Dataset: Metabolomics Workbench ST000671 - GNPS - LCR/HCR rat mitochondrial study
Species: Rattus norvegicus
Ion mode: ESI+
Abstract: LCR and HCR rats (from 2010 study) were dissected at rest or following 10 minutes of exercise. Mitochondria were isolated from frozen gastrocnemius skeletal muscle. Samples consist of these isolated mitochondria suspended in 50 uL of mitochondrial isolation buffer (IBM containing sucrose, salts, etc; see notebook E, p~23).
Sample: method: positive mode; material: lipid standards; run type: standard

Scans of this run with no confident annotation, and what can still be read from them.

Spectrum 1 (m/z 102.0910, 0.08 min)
60.045	999 "C2H6NO+"
60.080	498 "C3H10N+"
ID: Ion formula probably C5H12NO+. Estimated probability 0.80.

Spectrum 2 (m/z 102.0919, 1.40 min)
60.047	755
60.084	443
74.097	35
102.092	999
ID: Ion formula probably C5H12NO+.

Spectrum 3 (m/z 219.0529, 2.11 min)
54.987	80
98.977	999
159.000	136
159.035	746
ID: Likely metal adduct ion. Estimated probability 0.60.

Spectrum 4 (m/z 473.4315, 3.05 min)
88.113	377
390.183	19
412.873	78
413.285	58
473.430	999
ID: By mass alone: 88.113 C5H14N+. Ranked ion formulas (unconfirmed): C27H57N2O4+, score 0.17.

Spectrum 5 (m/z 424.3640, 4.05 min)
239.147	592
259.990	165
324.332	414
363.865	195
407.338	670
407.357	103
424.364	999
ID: [M+NH4]+ of C22H46O6; probably Laureth-5, CCCCCCCCCCCCOCCOCCOCCOCCOCCO or a near isomer.

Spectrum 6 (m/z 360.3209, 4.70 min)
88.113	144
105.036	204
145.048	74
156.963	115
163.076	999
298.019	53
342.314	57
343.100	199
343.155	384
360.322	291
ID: Ion formula probably C22H43NNaO+. This ion alone may not settle the call. Some main peaks are unassigned, so the spectrum may be mixed.

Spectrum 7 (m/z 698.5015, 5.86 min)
119.085	21 "C9H11+"
413.328	417 "C24H45O5+"
547.395	90
547.417	120 "C37H55O3+"
681.465	418
681.493	134 "C42H67NO6+•"
698.499	999 "C42H68NO7+ precursor"
ID: Ion formula probably C42H68NO7+. Estimated probability 0.64.

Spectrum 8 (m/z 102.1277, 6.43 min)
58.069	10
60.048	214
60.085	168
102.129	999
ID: Ion formula probably C6H16N+.

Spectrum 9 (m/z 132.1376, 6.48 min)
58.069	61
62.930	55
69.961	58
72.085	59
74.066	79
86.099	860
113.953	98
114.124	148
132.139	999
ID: Ion formula probably C7H18NO+. The call may need more than this one scan.

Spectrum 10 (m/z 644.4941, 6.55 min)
133.083	24
133.091	27
459.278	412 "C20H43O11+"
644.499	999 "C32H70NO11+ precursor"
ID: Ion formula probably C32H70NO11+. The call may need more than this one scan. Estimated probability 0.62.
Ranked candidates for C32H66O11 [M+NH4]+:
CCCCCCCCCCCCOCCOCCOCCOCCOCCOCCOCCOCCOCCOCCO: 0.31
other: 0.69

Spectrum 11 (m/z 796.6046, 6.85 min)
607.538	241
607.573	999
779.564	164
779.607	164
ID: Ion formula probably C42H87NO10P+. A better scan would help confirm this.

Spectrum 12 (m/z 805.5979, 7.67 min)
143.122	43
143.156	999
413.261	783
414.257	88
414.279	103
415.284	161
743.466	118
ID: Ion formula probably C46H86KO8+. This ion alone may not settle the call.

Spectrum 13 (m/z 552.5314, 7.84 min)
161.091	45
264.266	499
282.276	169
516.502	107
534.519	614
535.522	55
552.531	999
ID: Ion formula probably C35H70NO3+. A better scan would help confirm this.

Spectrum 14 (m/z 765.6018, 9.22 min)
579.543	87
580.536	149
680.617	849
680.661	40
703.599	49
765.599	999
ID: Ion formula probably C47H82NaO6+. This ion alone may not settle the call.

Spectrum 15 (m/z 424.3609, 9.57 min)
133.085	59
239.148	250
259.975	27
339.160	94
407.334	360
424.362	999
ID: Mass differences fit NH3 to 407.334. Ranked ion formulas (unconfirmed): C26H50NOS+, score 0.49.

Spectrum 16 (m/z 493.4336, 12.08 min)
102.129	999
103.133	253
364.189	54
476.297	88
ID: By mass alone: 102.129 C6H16N+. Ranked ion formulas (unconfirmed): C30H57N2O3+, score 0.14.

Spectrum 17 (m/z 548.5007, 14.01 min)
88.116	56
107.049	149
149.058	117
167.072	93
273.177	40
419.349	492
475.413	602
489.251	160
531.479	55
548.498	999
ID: Ranked ion formulas (unconfirmed): C35H66NO3+, score 0.44.

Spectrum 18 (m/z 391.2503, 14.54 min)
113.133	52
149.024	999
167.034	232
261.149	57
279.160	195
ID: Ion formula probably C20H39O5S+. The call may need more than this one scan.

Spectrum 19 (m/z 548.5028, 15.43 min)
107.050	146 "C7H7O+"
149.058	115
167.070	91 "C9H11O3+"
317.110	272
419.352	770 "C27H47O3+"
475.412	999 "C31H55O3+"
489.251	519
531.365	54
531.474	108
548.504	165 "C35H66NO3+ precursor"
ID: [M+NH4]+ of C35H62O3; probably Irganox 1076, CCCCCCCCCCCCCCCCCCOC(=O)CCc1cc(C(C)(C)C)c(O)c(C(C)(C)C)c1 or a near isomer. Class: Fatty Acyls. Estimated probability 0.84.
Ranked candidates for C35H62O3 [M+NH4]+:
Irganox 1076, CCCCCCCCCCCCCCCCCCOC(=O)CCc1cc(C(C)(C)C)c(O)c(C(C)(C)C)c1: 0.37
octadecyl 3-(2,3-ditert-butyl-4-hydroxyphenyl)propanoate, CCCCCCCCCCCCCCCCCCOC(=O)CCc1ccc(O)c(C(C)(C)C)c1C(C)(C)C: 0.03
other: 0.60

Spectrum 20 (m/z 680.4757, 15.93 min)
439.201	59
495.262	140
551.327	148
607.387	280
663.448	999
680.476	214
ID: Ion formula probably C42H67NO4P+. This ion alone may not settle the call.

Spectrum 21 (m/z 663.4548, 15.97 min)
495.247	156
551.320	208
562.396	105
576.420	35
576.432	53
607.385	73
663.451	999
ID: Ion formula probably C42H64O4P+.
